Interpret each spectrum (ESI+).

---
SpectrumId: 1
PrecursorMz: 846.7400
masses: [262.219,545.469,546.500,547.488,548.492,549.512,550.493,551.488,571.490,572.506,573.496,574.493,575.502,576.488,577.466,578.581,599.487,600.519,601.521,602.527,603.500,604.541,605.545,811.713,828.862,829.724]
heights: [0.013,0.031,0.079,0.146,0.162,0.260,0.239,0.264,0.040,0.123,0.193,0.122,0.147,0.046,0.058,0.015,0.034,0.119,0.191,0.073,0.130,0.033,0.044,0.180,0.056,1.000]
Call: Tentative composition C53H98NO6+. The selected precursor is its M+2 isotope peak. tR 26.8 min.

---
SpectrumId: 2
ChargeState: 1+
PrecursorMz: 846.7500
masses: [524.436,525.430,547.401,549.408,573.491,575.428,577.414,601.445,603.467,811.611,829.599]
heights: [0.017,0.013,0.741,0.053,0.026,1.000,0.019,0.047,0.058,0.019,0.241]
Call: Tentative composition C53H100NO6+. This scan alone may not settle the call. Much of the strong signal is not assigned to this ion. tR 27.1 min.

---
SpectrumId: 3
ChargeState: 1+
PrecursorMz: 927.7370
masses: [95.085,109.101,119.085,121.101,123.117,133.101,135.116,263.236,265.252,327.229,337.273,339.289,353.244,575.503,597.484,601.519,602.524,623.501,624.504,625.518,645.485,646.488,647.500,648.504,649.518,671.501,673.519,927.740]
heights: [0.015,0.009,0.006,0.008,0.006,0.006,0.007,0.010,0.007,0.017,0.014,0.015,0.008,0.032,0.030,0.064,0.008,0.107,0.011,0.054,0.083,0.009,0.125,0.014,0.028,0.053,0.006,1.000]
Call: Tentative composition C59H100NaO6+. tR 27.1 min.
Annotated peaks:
  95.085 = C7H11+
  109.101 = C8H13+
  119.085 = C9H11+
  121.101 = C9H13+
  123.117 = C9H15+
  133.101 = C10H13+
  135.116 = C10H15+
  263.236 = C18H31O+
  265.252 = C18H33O+
  327.229 = C20H32NaO2+
  337.273 = C21H37O3+
  339.289 = C21H39O3+
  353.244 = C22H34NaO2+
  575.503 = C37H67O4+
  601.519 = C39H69O4+
  625.518 = C41H69O4+
  671.501 = C43H68NaO4+
  673.519 = C45H69O4+
  927.740 = precursor

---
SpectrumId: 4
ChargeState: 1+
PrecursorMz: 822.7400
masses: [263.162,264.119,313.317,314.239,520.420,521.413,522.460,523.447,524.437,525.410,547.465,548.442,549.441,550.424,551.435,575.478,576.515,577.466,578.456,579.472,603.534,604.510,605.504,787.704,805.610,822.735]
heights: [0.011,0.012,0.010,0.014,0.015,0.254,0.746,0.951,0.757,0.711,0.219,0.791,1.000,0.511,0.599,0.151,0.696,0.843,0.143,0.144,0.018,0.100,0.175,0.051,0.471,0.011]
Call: Tentative composition C51H98NO6+. The selected precursor is its M+2 isotope peak. tR 27.1 min.

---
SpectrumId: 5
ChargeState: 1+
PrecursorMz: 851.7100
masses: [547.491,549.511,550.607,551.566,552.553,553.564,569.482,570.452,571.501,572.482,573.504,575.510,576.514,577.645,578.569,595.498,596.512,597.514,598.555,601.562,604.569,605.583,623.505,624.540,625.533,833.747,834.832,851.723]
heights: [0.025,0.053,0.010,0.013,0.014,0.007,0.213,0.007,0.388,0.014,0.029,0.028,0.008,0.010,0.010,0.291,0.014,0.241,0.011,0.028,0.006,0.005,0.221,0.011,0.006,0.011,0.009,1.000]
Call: Tentative composition C53H96NaO6+. Another ion of the same compound would help confirm this. tR 27.2 min.

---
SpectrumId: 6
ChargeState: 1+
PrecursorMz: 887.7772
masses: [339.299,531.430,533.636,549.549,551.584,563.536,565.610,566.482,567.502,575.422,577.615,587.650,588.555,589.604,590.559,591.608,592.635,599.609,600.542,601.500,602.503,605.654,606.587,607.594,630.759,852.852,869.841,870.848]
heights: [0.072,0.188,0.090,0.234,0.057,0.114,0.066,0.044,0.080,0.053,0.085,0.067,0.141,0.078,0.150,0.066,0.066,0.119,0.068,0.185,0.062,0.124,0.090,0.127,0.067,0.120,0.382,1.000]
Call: Tentative composition C55H103N2O6+. Another ion of the same compound would help confirm this. tR 27.2 min.

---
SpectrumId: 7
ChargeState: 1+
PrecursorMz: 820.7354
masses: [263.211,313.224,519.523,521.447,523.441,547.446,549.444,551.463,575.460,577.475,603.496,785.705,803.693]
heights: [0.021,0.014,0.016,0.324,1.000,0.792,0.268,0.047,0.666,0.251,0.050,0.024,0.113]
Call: Tentative composition C51H98NO6+. This scan alone may not settle the call. Much of the strong signal is not assigned to this ion. tR 27.2 min.

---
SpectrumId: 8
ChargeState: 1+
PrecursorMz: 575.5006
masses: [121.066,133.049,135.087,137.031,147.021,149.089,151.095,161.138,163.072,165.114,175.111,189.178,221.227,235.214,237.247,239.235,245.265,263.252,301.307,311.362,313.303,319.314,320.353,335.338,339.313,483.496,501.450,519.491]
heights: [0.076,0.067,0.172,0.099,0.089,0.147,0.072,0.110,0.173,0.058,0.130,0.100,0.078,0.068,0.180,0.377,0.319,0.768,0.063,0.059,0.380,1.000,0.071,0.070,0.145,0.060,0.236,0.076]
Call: Ion formula C37H67O4+; adduct and structure open. This scan alone may not settle the call. Much of the strong signal is not assigned to this ion. tR 27.2 min.

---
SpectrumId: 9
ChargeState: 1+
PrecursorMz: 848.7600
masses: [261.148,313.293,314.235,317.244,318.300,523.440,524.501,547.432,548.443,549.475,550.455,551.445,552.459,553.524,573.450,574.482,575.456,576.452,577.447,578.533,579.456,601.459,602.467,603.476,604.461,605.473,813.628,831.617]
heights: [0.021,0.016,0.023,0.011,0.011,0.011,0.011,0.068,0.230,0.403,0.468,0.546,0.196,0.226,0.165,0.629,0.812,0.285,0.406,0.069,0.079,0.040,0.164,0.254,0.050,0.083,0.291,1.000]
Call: Ion formula C53H100NO6+; adduct and structure open. The selected precursor is its M+2 isotope peak. tR 27.3 min.

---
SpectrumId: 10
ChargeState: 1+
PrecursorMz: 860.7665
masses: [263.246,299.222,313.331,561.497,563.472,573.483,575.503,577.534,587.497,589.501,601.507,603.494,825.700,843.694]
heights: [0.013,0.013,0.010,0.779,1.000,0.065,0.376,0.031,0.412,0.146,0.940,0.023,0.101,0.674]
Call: Tentative composition C54H102NO6+. tR 27.4 min.

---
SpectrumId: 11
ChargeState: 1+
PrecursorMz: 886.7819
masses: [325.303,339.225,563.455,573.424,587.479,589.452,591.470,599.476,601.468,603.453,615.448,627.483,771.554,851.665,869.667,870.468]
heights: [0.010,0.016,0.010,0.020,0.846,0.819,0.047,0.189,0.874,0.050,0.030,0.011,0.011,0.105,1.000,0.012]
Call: Tentative composition C56H104NO6+. Much of the strong signal is not assigned to this ion. tR 27.4 min.

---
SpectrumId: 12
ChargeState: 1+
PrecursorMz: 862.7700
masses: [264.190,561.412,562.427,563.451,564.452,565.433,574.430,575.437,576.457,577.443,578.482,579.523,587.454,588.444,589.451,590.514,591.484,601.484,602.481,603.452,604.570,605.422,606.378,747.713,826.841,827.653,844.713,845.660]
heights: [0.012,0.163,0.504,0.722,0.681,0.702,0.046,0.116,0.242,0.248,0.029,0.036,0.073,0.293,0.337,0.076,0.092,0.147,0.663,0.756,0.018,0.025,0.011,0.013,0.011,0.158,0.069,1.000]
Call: Tentative composition C54H102NO6+. The selected precursor is its M+2 isotope peak. tR 27.4 min.

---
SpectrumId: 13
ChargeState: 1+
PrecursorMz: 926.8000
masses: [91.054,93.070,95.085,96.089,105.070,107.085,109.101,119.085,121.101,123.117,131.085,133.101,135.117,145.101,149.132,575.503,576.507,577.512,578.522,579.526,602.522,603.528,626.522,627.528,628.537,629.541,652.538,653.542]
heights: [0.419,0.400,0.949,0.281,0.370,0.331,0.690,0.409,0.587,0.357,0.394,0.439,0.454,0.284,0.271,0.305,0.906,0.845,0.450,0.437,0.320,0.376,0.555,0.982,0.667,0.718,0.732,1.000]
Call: Tentative composition C59H106NO6+. The selected precursor is its M+2 isotope peak. tR 27.4 min.

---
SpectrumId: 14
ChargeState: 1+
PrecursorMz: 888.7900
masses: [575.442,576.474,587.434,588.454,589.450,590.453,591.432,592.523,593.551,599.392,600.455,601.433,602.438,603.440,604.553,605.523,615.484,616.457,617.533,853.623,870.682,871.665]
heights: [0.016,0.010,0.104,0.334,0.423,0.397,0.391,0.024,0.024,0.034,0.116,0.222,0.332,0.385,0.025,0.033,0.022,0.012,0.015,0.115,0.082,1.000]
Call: Tentative composition C56H104NO6+. The selected precursor is its M+2 isotope peak. tR 27.4 min.

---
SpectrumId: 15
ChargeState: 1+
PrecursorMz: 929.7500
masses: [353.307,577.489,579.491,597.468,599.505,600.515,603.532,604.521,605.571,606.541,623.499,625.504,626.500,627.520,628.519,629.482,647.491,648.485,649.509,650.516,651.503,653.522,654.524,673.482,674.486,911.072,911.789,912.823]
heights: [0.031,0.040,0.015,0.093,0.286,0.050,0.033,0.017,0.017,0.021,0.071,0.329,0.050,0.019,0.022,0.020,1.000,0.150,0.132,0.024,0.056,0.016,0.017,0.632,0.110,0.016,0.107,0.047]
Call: Ion formula C59H102NaO6+; adduct and structure open. This scan alone may not settle the call. tR 27.5 min.

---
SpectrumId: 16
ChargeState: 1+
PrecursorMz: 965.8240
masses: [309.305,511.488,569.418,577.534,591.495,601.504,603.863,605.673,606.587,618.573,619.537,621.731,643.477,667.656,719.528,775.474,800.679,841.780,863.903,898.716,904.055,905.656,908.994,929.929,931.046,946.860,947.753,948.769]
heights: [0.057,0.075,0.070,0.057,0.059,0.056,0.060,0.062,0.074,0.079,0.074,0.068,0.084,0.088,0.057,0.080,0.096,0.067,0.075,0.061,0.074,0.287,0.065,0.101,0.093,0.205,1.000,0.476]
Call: Tentative composition C61H109N2O6+. Another ion of the same compound would help confirm this. tR 27.5 min.

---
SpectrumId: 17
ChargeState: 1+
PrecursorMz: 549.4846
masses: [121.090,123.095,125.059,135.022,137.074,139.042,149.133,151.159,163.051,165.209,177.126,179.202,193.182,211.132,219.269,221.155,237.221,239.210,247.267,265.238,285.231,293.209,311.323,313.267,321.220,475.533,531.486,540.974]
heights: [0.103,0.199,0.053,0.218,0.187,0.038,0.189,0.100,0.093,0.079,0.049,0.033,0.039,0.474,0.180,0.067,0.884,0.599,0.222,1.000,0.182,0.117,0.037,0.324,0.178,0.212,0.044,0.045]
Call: Ion formula C35H65O4+; adduct and structure open. This scan alone may not settle the call. tR 27.6 min.

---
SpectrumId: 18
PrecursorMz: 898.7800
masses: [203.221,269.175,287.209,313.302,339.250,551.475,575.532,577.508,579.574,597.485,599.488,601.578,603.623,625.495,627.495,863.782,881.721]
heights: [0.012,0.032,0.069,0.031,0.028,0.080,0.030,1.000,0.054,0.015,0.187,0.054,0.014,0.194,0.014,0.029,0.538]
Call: Tentative composition C57H104NO6+. (p = 0.55). tR 27.6 min.
Annotated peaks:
  577.508 = C36H67NO4+•
  599.488 = C38H65NO4+•

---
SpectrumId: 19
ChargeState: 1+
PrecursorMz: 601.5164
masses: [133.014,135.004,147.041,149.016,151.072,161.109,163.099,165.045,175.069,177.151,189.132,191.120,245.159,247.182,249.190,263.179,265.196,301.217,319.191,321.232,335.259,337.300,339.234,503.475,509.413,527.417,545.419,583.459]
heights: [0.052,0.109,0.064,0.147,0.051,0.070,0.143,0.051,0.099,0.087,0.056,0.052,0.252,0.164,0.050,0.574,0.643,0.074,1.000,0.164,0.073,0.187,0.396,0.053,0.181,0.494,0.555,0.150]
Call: Tentative composition C39H69O4+. This scan alone may not settle the call. Much of the strong signal is not assigned to this ion. tR 27.7 min.

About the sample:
Species: Homo sapiens
MS platform: LTQ Velos ETD
Study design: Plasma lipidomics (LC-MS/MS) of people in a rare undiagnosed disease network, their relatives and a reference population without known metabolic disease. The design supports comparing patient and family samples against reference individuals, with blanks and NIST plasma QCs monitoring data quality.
Material: blood plasma
Clinical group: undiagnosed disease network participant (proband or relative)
Method: LC-MS/MS lipidomics positive mode
Study: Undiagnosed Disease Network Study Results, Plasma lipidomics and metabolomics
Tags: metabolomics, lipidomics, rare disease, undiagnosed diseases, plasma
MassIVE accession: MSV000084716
